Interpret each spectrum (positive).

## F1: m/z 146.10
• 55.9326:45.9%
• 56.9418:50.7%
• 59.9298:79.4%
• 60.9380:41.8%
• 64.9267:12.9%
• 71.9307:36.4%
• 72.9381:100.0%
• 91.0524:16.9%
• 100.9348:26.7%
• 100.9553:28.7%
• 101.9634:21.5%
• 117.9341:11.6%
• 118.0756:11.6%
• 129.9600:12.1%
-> Reads as inorganic or metal-containing ion. Retention time: 678 s.

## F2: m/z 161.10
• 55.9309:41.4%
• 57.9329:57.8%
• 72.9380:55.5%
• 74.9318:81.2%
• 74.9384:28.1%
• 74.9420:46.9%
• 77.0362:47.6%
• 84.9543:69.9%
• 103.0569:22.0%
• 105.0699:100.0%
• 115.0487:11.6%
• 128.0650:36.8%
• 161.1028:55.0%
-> Reads as inorganic or metal-containing ion. A better scan would help confirm this. Retention time: 678 s.

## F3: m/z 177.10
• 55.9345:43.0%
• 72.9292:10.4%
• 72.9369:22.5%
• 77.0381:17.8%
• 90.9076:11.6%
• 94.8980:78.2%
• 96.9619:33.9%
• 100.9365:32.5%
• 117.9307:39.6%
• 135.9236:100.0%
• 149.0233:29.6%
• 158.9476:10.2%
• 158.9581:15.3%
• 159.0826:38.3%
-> Reads as inorganic or metal-containing ion. Retention time: 679 s.

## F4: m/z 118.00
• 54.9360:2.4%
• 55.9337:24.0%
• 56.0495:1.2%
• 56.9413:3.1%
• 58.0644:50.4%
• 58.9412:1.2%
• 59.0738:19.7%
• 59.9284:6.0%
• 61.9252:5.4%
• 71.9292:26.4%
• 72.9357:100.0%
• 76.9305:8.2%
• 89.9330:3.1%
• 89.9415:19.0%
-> Reads as inorganic or metal-containing ion. Retention time: 679 s.

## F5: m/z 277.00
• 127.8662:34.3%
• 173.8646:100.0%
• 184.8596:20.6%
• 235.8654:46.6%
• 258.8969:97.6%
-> Reads as inorganic or metal-containing ion. A better scan would help confirm this. Retention time: 679 s.

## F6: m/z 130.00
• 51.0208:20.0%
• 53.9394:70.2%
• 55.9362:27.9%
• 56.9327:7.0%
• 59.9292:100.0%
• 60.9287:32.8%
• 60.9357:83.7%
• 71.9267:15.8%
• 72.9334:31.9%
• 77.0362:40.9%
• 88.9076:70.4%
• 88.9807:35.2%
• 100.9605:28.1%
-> Reads as inorganic or metal-containing ion. Retention time: 679 s.

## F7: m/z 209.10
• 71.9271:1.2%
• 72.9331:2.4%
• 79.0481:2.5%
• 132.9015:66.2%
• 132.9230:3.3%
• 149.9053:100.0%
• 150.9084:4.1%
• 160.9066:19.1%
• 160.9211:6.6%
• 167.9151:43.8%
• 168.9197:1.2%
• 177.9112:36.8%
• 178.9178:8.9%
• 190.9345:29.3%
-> Reads as inorganic or metal-containing ion. Retention time: 679 s.

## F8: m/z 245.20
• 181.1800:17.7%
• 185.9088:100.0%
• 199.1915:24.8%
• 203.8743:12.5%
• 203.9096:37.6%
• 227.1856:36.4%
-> Reads as inorganic or metal-containing ion. A better scan would help confirm this. Retention time: 679 s.

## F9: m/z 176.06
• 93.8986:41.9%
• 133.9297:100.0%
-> Reads as inorganic or metal-containing ion. A better scan would help confirm this. Retention time: 680 s.

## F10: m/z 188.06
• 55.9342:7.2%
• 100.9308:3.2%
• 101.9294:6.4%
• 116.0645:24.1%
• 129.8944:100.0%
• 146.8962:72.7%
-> Reads as inorganic or metal-containing ion. Retention time: 680 s.

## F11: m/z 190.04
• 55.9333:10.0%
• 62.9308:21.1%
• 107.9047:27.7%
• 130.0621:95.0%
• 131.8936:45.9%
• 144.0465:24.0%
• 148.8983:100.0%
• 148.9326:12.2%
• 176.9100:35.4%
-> Reads as inorganic or metal-containing ion. A better scan would help confirm this. The spectrum may be mixed. Retention time: 680 s.

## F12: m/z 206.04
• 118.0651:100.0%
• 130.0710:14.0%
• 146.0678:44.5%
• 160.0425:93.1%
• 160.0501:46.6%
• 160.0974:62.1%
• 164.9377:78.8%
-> Reads as inorganic or metal-containing ion. A better scan would help confirm this. Retention time: 680 s.

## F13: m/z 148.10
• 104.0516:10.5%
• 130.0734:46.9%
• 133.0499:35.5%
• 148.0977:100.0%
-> Reads as inorganic or metal-containing ion. A better scan would help confirm this. Retention time: 680 s.

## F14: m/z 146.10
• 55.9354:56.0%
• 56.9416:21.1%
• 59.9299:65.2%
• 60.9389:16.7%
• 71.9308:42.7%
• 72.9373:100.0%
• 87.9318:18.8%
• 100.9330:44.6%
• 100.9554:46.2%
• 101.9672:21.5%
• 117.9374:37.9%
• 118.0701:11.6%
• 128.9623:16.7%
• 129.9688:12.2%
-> Reads as inorganic or metal-containing ion. Retention time: 681 s.

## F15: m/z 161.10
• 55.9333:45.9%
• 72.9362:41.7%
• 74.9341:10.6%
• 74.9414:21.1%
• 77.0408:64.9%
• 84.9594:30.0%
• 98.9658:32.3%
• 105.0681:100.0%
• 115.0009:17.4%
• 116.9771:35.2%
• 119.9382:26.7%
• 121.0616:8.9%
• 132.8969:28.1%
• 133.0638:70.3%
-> Reads as inorganic or metal-containing ion. A better scan would help confirm this. Retention time: 681 s.

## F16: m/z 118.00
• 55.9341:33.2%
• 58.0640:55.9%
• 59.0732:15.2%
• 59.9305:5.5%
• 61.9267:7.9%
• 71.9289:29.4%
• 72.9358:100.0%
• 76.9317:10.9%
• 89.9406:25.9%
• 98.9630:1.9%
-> Reads as inorganic or metal-containing ion. Retention time: 681 s.

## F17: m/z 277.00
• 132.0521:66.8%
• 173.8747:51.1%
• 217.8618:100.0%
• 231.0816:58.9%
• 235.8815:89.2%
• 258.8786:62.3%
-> Reads as inorganic or metal-containing ion. A better scan would help confirm this. Retention time: 681 s.

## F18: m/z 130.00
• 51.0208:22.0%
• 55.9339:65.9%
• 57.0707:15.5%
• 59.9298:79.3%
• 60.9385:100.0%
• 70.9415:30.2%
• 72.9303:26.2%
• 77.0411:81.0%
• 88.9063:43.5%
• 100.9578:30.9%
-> Reads as inorganic or metal-containing ion. Retention time: 681 s.

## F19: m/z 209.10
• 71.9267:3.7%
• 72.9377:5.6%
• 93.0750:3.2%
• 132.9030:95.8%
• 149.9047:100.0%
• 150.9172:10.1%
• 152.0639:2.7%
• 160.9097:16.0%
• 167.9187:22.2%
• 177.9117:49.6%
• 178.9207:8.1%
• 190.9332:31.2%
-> Reads as inorganic or metal-containing ion. Retention time: 682 s.

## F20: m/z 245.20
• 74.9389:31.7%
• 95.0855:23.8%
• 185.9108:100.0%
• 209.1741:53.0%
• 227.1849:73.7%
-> Reads as inorganic or metal-containing ion. A better scan would help confirm this. Retention time: 682 s.

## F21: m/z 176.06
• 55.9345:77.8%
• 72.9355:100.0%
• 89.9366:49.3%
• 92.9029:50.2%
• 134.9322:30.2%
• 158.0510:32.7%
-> Reads as inorganic or metal-containing ion. Retention time: 682 s.

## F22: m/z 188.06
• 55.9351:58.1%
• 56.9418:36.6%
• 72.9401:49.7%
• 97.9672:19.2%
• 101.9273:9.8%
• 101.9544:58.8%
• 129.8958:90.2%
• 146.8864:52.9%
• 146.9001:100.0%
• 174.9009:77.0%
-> Reads as inorganic or metal-containing ion. Retention time: 682 s.

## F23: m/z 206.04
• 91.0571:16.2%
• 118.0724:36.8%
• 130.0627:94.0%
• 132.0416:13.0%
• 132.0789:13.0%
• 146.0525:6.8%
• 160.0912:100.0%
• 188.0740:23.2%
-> Reads as inorganic or metal-containing ion. A better scan would help confirm this. Retention time: 682 s.

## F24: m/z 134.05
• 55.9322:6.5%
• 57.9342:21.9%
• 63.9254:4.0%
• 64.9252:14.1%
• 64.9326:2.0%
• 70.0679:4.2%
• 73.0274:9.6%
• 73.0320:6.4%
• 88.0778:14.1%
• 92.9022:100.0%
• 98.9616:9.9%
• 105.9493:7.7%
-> Reads as inorganic or metal-containing ion. Retention time: 683 s.

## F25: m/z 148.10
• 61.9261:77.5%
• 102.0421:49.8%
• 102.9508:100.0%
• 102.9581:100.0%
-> Reads as inorganic or metal-containing ion. A better scan would help confirm this. Retention time: 683 s.

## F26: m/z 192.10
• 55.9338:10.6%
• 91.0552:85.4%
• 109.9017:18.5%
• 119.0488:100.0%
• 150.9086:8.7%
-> Reads as inorganic or metal-containing ion. A better scan would help confirm this. Retention time: 683 s.

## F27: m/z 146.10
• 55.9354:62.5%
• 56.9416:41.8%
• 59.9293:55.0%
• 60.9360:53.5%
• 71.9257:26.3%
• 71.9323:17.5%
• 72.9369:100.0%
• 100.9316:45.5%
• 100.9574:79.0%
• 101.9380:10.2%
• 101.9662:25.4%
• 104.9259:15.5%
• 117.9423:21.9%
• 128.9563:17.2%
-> Reads as inorganic or metal-containing ion. Retention time: 683 s.

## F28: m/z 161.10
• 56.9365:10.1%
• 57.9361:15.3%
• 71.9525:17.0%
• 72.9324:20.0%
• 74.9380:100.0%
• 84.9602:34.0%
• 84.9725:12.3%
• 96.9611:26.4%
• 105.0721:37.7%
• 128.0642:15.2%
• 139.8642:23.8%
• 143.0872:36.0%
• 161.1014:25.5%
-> Reads as inorganic or metal-containing ion. A better scan would help confirm this. Retention time: 683 s.

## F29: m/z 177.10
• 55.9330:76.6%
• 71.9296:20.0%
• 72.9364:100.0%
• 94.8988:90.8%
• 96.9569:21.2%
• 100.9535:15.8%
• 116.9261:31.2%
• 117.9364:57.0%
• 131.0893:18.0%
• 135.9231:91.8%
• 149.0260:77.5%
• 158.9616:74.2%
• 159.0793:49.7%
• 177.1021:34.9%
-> Reads as inorganic or metal-containing ion. Retention time: 683 s.

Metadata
Instrument: ABI Sciex 5600 TripleTOF
Study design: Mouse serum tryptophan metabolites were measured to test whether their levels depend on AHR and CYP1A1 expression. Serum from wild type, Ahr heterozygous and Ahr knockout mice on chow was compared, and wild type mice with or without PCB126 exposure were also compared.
This injection: run type: standard; material: Blood (serum); chromatography: Reversed phase; ACQUITY UPLC BEH C18 (100 x 2.1mm,1.7um)
Dataset: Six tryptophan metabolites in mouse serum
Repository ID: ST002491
